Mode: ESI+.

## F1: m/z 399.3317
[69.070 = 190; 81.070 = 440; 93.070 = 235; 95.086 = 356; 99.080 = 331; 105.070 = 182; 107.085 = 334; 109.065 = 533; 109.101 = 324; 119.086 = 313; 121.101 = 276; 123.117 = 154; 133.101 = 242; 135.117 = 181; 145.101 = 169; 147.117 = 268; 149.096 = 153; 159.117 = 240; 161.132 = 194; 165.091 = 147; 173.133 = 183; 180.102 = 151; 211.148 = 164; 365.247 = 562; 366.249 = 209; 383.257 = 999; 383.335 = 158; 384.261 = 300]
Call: Fragments with one fitting formula: 173.133 C13H17+, 161.132 C12H17+, 159.117 C12H15+, 147.117 C11H15+, 145.101 C11H13+, 135.117 C10H15+, 123.117 C9H15+, 119.086 C9H11+, 109.101 C8H13+, 107.085 C8H11+, 105.070 C8H9+, 95.086 C7H11+, 93.070 C7H9+, 81.070 C6H9+, 69.070 C5H9+. No confident formula. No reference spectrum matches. Elutes at 262 s.

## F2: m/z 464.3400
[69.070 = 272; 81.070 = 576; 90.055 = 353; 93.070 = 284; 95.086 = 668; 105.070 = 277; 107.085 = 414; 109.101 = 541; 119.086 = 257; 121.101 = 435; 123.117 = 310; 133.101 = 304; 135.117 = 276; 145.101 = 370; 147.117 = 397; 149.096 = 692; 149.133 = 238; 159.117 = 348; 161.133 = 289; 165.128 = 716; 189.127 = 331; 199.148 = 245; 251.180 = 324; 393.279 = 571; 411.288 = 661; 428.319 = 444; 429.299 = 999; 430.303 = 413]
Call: Best ion formula, uncertain: C27H46NO5+. This ion alone may not settle the call. Elutes at 277 s.
Peaks: 429.299: C27H41O4+; 411.288: C27H39O3+; 393.279: C27H37O2+; 251.180: C19H23+; 199.148: C15H19+; 189.127: C13H17O+; 165.128: C11H17O+; 161.133: C12H17+; 159.117: C12H15+; 149.133: C11H17+; 149.096: C10H13O+; 147.117: C11H15+; 145.101: C11H13+; 135.117: C10H15+; 123.117: C9H15+; 119.086: C9H11+; 109.101: C8H13+; 107.085: C8H11+; 105.070: C8H9+; 95.086: C7H11+; 93.070: C7H9+; 90.055: C3H8NO2+; 81.070: C6H9+; 69.070: C5H9+

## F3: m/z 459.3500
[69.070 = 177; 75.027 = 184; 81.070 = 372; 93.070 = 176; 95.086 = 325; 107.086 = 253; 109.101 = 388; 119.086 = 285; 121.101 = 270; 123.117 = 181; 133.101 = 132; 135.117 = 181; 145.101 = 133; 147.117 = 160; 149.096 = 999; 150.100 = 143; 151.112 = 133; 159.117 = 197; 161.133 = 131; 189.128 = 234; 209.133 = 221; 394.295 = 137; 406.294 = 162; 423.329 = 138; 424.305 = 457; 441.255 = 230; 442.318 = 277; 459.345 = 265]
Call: Losses from the precursor: 2 H2O to 423.329. Fragments with one fitting formula: 161.133 C12H17+, 159.117 C12H15+, 151.112 C10H15O+, 147.117 C11H15+, 145.101 C11H13+, 135.117 C10H15+, 123.117 C9H15+, 119.086 C9H11+, 109.101 C8H13+, 107.086 C8H11+, 95.086 C7H11+, 93.070 C7H9+, 81.070 C6H9+, 69.070 C5H9+. No confident formula. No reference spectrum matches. Elutes at 280 s.

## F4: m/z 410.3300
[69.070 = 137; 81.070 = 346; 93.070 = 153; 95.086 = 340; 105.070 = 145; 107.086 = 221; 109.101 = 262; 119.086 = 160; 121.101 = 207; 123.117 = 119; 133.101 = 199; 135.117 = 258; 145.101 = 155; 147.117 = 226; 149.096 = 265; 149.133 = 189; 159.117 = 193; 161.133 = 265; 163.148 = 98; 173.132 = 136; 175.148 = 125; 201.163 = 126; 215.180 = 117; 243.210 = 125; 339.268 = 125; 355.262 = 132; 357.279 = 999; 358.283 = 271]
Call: Fragments with one fitting formula: 173.132 C13H17+, 163.148 C12H19+, 161.133 C12H17+, 159.117 C12H15+, 149.133 C11H17+, 147.117 C11H15+, 145.101 C11H13+, 135.117 C10H15+, 123.117 C9H15+, 119.086 C9H11+, 109.101 C8H13+, 107.086 C8H11+, 105.070 C8H9+, 95.086 C7H11+, 93.070 C7H9+, 81.070 C6H9+, 69.070 C5H9+. No confident formula. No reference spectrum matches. Elutes at 280 s.

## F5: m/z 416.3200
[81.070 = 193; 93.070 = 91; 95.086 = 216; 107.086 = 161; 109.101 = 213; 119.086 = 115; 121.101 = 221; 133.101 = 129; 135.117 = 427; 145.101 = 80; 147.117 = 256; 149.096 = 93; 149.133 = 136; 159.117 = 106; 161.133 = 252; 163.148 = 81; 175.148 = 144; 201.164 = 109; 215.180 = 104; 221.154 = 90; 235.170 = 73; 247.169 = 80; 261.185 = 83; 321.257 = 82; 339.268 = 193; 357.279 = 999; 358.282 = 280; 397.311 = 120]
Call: Fragments with one fitting formula: 163.148 C12H19+, 161.133 C12H17+, 159.117 C12H15+, 149.133 C11H17+, 147.117 C11H15+, 145.101 C11H13+, 135.117 C10H15+, 119.086 C9H11+, 109.101 C8H13+, 107.086 C8H11+, 95.086 C7H11+, 93.070 C7H9+, 81.070 C6H9+. No confident formula. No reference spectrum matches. Elutes at 282 s.

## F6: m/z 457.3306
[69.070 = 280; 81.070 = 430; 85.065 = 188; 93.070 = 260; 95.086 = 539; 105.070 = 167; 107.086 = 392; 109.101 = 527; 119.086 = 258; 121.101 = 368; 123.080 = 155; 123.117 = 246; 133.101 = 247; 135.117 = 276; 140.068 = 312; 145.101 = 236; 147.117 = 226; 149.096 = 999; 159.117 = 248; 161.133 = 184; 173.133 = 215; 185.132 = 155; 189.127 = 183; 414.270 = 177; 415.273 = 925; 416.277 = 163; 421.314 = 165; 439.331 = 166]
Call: Best ion formula, uncertain: C29H45O4+. May be an in-source fragment. Elutes at 282 s.
Peaks: 189.127: C13H17O+; 185.132: C14H17+; 173.133: C13H17+; 161.133: C12H17+; 159.117: C12H15+; 149.096: C10H13O+; 147.117: C11H15+; 145.101: C11H13+; 135.117: C10H15+; 123.117: C9H15+; 123.080: C8H11O+; 119.086: C9H11+; 109.101: C8H13+; 107.086: C8H11+; 105.070: C8H9+; 95.086: C7H11+; 93.070: C7H9+; 85.065: C5H9O+; 81.070: C6H9+; 69.070: C5H9+

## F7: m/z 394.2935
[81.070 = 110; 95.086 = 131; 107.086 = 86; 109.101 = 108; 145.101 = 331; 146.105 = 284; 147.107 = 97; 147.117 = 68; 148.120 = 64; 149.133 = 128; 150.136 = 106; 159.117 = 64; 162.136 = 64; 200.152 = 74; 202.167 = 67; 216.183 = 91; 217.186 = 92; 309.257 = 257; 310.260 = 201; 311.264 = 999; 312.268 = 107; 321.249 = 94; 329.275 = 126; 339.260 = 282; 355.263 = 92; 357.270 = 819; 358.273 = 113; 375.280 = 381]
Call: Fragments with one fitting formula: 159.117 C12H15+, 149.133 C11H17+, 147.117 C11H15+, 145.101 C11H13+, 109.101 C8H13+, 107.086 C8H11+, 95.086 C7H11+, 81.070 C6H9+. No confident formula. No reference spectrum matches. Elutes at 286 s.

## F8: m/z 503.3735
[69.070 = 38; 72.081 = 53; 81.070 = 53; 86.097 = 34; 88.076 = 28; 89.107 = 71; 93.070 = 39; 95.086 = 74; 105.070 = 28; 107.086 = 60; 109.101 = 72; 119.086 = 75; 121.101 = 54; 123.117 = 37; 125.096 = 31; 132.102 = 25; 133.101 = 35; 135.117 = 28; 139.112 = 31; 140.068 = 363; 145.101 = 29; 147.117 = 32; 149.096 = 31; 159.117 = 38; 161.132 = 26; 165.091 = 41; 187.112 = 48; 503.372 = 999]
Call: Best ion formula, uncertain: C31H51O5+. This scan alone may not settle the call. Elutes at 288 s.
Peaks: 503.372: C31H51O5+ precursor; 187.112: C13H15O+; 165.091: C10H13O2+; 161.132: C12H17+; 159.117: C12H15+; 149.096: C10H13O+; 147.117: C11H15+; 145.101: C11H13+; 139.112: C9H15O+; 135.117: C10H15+; 125.096: C8H13O+; 123.117: C9H15+; 119.086: C9H11+; 109.101: C8H13+; 107.086: C8H11+; 105.070: C8H9+; 95.086: C7H11+; 93.070: C7H9+; 81.070: C6H9+; 69.070: C5H9+

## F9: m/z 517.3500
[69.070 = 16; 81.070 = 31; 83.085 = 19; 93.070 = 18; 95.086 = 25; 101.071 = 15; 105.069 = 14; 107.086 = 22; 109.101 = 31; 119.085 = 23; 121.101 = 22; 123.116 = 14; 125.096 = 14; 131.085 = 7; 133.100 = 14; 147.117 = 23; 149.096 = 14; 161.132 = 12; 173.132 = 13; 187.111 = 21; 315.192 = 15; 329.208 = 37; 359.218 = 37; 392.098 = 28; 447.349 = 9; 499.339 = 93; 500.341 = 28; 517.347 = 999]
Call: Best ion formula, uncertain: C29H50NaO6+. This scan alone may not settle the call. Elutes at 292 s.
Peaks: 517.347: C29H50NaO6+ precursor; 499.339: C29H48NaO5+; 447.349: C28H47O4+; 359.218: C20H32NaO4+; 329.208: C19H30NaO3+; 315.192: C18H28NaO3+; 187.111: C13H15O+; 173.132: C13H17+; 161.132: C12H17+; 149.096: C10H13O+; 147.117: C11H15+; 131.085: C10H11+; 125.096: C8H13O+; 123.116: C9H15+; 119.085: C9H11+; 109.101: C8H13+; 107.086: C8H11+; 105.069: C8H9+; 95.086: C7H11+; 93.070: C7H9+; 83.085: C6H11+; 81.070: C6H9+; 69.070: C5H9+

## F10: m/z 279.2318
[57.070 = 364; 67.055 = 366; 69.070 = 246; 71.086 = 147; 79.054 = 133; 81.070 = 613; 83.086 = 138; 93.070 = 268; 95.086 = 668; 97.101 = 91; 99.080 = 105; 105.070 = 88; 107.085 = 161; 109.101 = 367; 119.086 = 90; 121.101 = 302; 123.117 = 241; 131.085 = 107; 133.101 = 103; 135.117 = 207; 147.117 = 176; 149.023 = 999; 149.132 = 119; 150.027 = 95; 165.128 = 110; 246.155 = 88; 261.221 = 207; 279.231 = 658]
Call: The ion is C18H31O2+. Class: Fatty Acyls. Elutes at 294 s.
Peaks: 279.231: C18H31O2+ precursor; 261.221: C18H29O+; 165.128: C11H17O+; 149.132: C11H17+; 147.117: C11H15+; 135.117: C10H15+; 131.085: C10H11+; 123.117: C9H15+; 119.086: C9H11+; 109.101: C8H13+; 107.085: C8H11+; 105.070: C8H9+; 99.080: C6H11O+; 97.101: C7H13+; 95.086: C7H11+; 93.070: C7H9+; 83.086: C6H11+; 81.070: C6H9+; 79.054: C6H7+; 71.086: C5H11+; 69.070: C5H9+; 67.055: C5H7+; 57.070: C4H9+

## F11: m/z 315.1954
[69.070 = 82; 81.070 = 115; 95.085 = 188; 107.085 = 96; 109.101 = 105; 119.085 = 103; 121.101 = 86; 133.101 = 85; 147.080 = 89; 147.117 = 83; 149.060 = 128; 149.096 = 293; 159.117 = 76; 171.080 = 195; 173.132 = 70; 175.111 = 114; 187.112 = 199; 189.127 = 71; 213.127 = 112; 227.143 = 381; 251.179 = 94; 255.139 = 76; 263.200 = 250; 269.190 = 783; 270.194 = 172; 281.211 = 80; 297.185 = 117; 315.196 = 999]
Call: Tentatively CC(C)c1ccc2c(c1)C(=O)CC1C(C)(C(=O)O)CCCC21C or a related isomer (C20H26O3, [M+H]+). Elutes at 296 s.
Candidates for C20H26O3 [M+H]+, with the chance of each: CC(C)c1ccc2c(c1)C(=O)CC1C(C)(C(=O)O)CCCC21C (0.49); CC(C)c1cc2c(cc1O)C1(C)CCCC3(C)C(=O)OC(C2)C31 (0.06); CC(C)c1cc2c(cc1O)C13CCCC(C)(COC1=O)C3CC2 (0.04); other (0.41)
Peaks: 315.196: C20H27O3+ precursor; 297.185: C20H25O2+; 269.190: C19H25O+; 255.139: C17H19O2+; 251.179: C19H23+; 227.143: C16H19O+; 213.127: C15H17O+; 189.127: C13H17O+; 187.112: C13H15O+; 175.111: C12H15O+; 173.132: C13H17+; 171.080: C12H11O+; 159.117: C12H15+; 149.096: C10H13O+; 149.060: C9H9O2+; 147.117: C11H15+; 147.080: C10H11O+; 119.085: C9H11+; 109.101: C8H13+; 107.085: C8H11+; 95.085: C7H11+; 81.070: C6H9+; 69.070: C5H9+

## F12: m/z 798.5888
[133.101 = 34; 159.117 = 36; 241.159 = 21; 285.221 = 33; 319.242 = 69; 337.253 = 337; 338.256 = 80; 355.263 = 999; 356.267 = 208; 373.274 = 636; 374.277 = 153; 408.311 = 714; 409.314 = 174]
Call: Tentatively 7alpha-hydroxy-3-oxo-5beta-cholan-24-oate, CC(CCC(=O)O)C1CCC2C3C(O)CC4CC(=O)CCC4(C)C3CCC12C or a related isomer (C24H38O4, [2M+NH4]+). Class: Steroids and steroid derivatives. This ion alone may not settle the call. Elutes at 300 s.
Peaks: 408.311: C24H42NO4+; 373.274: C24H37O3+; 355.263: C24H35O2+; 337.253: C24H33O+; 319.242: C24H31+

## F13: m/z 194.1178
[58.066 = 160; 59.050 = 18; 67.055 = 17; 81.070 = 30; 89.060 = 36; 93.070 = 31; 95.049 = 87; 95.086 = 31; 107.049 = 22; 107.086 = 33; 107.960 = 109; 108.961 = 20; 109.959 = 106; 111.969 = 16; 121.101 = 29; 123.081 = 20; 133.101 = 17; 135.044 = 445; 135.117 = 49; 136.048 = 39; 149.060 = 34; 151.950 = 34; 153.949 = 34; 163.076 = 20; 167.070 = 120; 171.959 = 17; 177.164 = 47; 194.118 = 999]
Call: C11H16NO2+; most likely C11H15NO2 as [M+H]+. No structure assigned. Elutes at 301 s.
Peaks: 194.118: C11H16NO2+ precursor; 163.076: C10H11O2+; 149.060: C9H9O2+; 135.117: C10H15+; 135.044: C8H7O2+; 123.081: C8H11O+; 107.086: C8H11+; 107.049: C7H7O+; 95.086: C7H11+; 95.049: C6H7O+; 93.070: C7H9+; 81.070: C6H9+; 59.050: C3H7O+; 58.066: C3H8N+

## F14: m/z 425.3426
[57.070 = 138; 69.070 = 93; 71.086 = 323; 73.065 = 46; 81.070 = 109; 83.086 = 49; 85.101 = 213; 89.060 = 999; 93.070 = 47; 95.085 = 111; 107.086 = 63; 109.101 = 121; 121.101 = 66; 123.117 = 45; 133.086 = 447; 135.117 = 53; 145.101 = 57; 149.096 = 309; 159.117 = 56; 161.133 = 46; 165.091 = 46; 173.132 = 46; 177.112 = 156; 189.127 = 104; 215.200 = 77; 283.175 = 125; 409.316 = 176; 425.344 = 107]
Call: Best ion formula, uncertain: C29H45O2+. Elutes at 302 s.
Candidates for C29H44O2 [M+H]+, with the chance of each: alpha-Tocotrienol, CC(C)=CCCC(C)=CCCC(C)=CCCC1(C)CCc2c(C)c(O)c(C)c(C)c2O1 (0.37); other (0.63)
Peaks: 425.344: C29H45O2+ precursor; 215.200: C13H27O2+; 189.127: C13H17O+; 173.132: C13H17+; 165.091: C10H13O2+; 161.133: C12H17+; 159.117: C12H15+; 149.096: C10H13O+; 145.101: C11H13+; 135.117: C10H15+; 123.117: C9H15+; 109.101: C8H13+; 107.086: C8H11+; 95.085: C7H11+; 93.070: C7H9+; 85.101: C6H13+; 83.086: C6H11+; 81.070: C6H9+; 73.065: C4H9O+; 71.086: C5H11+; 69.070: C5H9+; 57.070: C4H9+

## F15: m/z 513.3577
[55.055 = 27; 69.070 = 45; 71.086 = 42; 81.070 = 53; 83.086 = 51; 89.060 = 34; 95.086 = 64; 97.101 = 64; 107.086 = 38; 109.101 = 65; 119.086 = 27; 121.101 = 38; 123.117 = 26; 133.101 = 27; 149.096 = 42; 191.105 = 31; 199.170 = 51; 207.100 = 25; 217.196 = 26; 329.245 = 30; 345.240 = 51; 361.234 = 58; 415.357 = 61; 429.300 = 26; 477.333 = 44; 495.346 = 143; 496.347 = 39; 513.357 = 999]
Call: Best ion formula, uncertain: C32H49O5+. This scan alone may not settle the call. Elutes at 305 s.
Candidates for C32H48O5 [M+H]+, with the chance of each: AKBA, CC(=O)OC1CCC2(C)C(CCC3(C)C2C(=O)C=C2C4C(C)C(C)CCC4(C)CCC23C)C1(C)C(=O)O (0.25); other (0.75)
Peaks: 513.357: C32H49O5+ precursor; 495.346: C32H47O4+; 429.300: C27H41O4+; 415.357: C28H47O2+; 217.196: C16H25+; 199.170: C12H23O2+; 149.096: C10H13O+; 123.117: C9H15+; 119.086: C9H11+; 109.101: C8H13+; 107.086: C8H11+; 97.101: C7H13+; 95.086: C7H11+; 83.086: C6H11+; 81.070: C6H9+; 71.086: C5H11+; 69.070: C5H9+; 55.055: C4H7+

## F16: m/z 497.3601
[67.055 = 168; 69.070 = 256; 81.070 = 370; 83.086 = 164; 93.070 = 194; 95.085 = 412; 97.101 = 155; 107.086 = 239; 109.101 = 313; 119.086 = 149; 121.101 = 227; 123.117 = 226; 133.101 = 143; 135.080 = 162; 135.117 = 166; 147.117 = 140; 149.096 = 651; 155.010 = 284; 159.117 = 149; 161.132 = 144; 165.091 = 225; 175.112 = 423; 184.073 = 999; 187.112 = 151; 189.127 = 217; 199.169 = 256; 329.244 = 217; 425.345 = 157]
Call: Fragments with one fitting formula: 161.132 C12H17+, 159.117 C12H15+, 147.117 C11H15+, 135.117 C10H15+, 123.117 C9H15+, 119.086 C9H11+, 109.101 C8H13+, 107.086 C8H11+, 97.101 C7H13+, 95.085 C7H11+, 93.070 C7H9+, 83.086 C6H11+, 81.070 C6H9+, 69.070 C5H9+, 67.055 C5H7+. No confident formula. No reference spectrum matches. Elutes at 306 s.

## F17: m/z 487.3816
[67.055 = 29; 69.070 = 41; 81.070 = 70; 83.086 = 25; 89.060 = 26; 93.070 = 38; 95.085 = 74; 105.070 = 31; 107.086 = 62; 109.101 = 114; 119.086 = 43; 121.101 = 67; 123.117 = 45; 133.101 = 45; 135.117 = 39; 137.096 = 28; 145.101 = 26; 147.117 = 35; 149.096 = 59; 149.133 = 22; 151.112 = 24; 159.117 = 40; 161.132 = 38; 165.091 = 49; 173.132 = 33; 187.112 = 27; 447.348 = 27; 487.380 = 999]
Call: Fragments with one fitting formula: 173.132 C13H17+, 161.132 C12H17+, 159.117 C12H15+, 149.133 C11H17+, 147.117 C11H15+, 145.101 C11H13+, 135.117 C10H15+, 123.117 C9H15+, 119.086 C9H11+, 109.101 C8H13+, 107.086 C8H11+, 105.070 C8H9+, 95.085 C7H11+, 93.070 C7H9+, 89.060 C4H9O2+, 83.086 C6H11+, 81.070 C6H9+, 69.070 C5H9+, 67.055 C5H7+. Possible markers: 89.060 (polyethylene glycol unit). Tentative formulas, best first: C28H55O4S+ (score 0.38, explains 100%). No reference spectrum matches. Elutes at 310 s.

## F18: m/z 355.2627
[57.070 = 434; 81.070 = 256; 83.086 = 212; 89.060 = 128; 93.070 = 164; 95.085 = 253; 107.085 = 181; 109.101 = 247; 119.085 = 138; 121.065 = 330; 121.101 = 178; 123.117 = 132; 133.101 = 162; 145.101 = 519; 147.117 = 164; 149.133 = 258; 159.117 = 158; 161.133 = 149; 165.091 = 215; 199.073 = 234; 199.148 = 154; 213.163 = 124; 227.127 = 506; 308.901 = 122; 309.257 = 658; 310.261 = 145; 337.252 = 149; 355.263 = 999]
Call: [M+H-2H2O]+ of C24H38O4; best candidate, uncertain: 12-Ketolithocholic acid, CC(CCC(=O)O)C1CCC2C3CCC4CC(O)CCC4(C)C3CC(=O)C12C. Class: Steroids and steroid derivatives. Elutes at 315 s.
Candidates for C24H38O4 [M+H-2H2O]+, with the chance of each: 12-Ketolithocholic acid, CC(CCC(=O)O)C1CCC2C3CCC4CC(O)CCC4(C)C3CC(=O)C12C (0.65); other (0.35)
Peaks: 355.263: C24H35O2+ precursor; 337.252: C24H33O+; 309.257: C23H33+; 213.163: C16H21+; 199.148: C15H19+; 165.091: C10H13O2+; 161.133: C12H17+; 159.117: C12H15+; 149.133: C11H17+; 147.117: C11H15+; 145.101: C11H13+; 123.117: C9H15+; 121.065: C8H9O+; 119.085: C9H11+; 109.101: C8H13+; 107.085: C8H11+; 95.085: C7H11+; 93.070: C7H9+; 83.086: C6H11+; 81.070: C6H9+; 57.070: C4H9+

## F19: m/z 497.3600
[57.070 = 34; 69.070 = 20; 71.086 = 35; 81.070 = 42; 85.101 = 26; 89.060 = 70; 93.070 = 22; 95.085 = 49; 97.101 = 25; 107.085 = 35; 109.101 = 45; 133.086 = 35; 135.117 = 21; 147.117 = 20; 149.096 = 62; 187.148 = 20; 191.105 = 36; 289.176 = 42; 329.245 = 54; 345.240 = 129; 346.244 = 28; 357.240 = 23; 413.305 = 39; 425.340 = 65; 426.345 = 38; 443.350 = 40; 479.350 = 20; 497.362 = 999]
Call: Best ion formula, uncertain: C30H50NaO4+. Elutes at 316 s.
Peaks: 497.362: C30H50NaO4+ precursor; 479.350: C30H48NaO3+; 426.345: C27H47NaO2+•; 413.305: C27H41O3+; 357.240: C21H34NaO3+; 329.245: C20H34NaO2+; 289.176: C16H26NaO3+; 191.105: C10H16NaO2+; 187.148: C14H19+; 149.096: C10H13O+; 147.117: C11H15+; 135.117: C10H15+; 109.101: C8H13+; 107.085: C8H11+; 97.101: C7H13+; 95.085: C7H11+; 93.070: C7H9+; 85.101: C6H13+; 81.070: C6H9+; 71.086: C5H11+; 69.070: C5H9+; 57.070: C4H9+

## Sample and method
Organism: Rattus norvegicus
MS platform: Q Exactive
Material: feces
Dataset: ONR RatStudy
